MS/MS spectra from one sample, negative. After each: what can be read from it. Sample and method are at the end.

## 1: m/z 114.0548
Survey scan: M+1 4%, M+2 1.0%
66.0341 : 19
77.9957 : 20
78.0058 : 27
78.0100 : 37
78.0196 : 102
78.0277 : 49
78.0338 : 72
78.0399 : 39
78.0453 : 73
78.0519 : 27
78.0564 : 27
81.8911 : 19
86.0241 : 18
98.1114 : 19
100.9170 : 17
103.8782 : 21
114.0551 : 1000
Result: Losses from the precursor: C2H4 to 86.0241, 2 H2O to 78.0338. No confident formula. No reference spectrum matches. tR 552 s.

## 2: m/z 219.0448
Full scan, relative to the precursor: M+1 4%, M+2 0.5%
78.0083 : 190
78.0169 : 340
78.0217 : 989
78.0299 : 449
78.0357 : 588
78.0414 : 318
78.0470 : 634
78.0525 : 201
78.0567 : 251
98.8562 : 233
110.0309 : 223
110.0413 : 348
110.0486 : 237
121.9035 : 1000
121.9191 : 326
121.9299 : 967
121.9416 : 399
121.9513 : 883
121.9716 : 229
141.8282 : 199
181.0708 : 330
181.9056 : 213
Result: No confident formula. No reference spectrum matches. tR 623 s.

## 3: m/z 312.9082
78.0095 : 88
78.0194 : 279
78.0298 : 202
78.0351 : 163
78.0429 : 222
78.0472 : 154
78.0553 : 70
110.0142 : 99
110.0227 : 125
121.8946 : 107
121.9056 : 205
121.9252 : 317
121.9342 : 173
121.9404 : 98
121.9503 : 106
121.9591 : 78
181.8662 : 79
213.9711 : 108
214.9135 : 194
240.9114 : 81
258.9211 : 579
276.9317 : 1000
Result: Reads as inorganic or metal-containing ion. (p = 0.65). tR 637 s.

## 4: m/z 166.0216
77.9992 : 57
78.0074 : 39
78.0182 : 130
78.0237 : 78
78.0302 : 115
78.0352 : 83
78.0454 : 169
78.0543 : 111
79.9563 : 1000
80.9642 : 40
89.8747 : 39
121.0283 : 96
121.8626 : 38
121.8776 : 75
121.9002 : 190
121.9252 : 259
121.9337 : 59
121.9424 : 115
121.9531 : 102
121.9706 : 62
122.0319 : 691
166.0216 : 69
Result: Losses from the precursor: CO2 to 122.0319. No confident formula. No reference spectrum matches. The spectrum may be mixed. tR 689 s.

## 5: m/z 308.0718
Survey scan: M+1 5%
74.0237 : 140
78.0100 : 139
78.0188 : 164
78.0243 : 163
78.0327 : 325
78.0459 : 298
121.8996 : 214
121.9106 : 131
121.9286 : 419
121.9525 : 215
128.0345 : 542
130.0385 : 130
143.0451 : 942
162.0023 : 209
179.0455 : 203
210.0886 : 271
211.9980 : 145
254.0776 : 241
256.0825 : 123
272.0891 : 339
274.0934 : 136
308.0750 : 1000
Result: No confident formula. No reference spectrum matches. tR 689 s.

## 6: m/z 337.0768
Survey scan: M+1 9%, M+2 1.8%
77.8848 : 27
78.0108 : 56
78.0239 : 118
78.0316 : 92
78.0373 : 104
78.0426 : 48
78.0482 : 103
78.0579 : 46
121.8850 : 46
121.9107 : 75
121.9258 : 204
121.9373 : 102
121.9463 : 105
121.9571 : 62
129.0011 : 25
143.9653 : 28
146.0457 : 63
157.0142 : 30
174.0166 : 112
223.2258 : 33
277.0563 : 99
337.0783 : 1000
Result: Tentative composition C12H17O11-. tR 715 s.

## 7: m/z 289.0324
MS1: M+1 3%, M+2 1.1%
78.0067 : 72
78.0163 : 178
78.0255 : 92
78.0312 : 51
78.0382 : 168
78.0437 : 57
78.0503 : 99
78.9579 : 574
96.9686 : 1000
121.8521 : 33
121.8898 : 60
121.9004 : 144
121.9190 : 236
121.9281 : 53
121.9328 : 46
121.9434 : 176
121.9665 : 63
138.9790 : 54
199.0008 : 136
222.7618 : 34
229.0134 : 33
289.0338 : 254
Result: Tentative composition C7H14O10P-. A better scan would help confirm this. tR 817 s.

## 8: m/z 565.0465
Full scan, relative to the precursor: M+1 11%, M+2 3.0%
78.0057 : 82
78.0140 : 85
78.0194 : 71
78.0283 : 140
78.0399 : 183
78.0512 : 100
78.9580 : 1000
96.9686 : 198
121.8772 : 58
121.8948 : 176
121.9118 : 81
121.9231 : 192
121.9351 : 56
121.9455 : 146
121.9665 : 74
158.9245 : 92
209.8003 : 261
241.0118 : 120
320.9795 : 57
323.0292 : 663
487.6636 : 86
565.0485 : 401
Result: Composition C15H23N2O17P2-; not identified further. A better scan would help confirm this. tR 847 s.

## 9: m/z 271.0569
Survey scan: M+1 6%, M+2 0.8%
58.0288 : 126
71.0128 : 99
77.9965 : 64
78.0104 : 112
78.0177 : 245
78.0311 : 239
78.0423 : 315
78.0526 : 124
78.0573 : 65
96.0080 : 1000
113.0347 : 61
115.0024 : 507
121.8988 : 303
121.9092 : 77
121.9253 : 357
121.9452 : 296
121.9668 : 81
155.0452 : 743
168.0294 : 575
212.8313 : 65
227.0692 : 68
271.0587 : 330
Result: Tentative composition C10H11N2O7-. tR 883 s.

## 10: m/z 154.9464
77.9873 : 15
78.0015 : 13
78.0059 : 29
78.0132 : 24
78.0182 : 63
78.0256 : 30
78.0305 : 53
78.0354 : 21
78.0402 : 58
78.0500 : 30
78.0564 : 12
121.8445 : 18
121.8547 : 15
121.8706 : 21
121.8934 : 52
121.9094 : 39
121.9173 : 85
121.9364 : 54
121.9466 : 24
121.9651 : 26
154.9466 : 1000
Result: No confident formula. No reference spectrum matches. tR 1279 s.

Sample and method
Organism or sample type: Mus musculus
MS platform: Thermo Q Exactive HF hybrid Orbitrap
Preparation in this study: Cell pellets extracted with 80% methanol plus amino acid standards, bead homogenized, dried, reconstituted in water; ZIC-pHILIC column, Q Exactive HF, polarity switching data-dependent acquisition.
This injection: treatment: DRP-104 (sirpiglenastat, DON pro-drug); material: cultured cells; chromatography: HILIC; SeQuant ZIC- pHILIC (150 x 2.1mm, 5um)
Project: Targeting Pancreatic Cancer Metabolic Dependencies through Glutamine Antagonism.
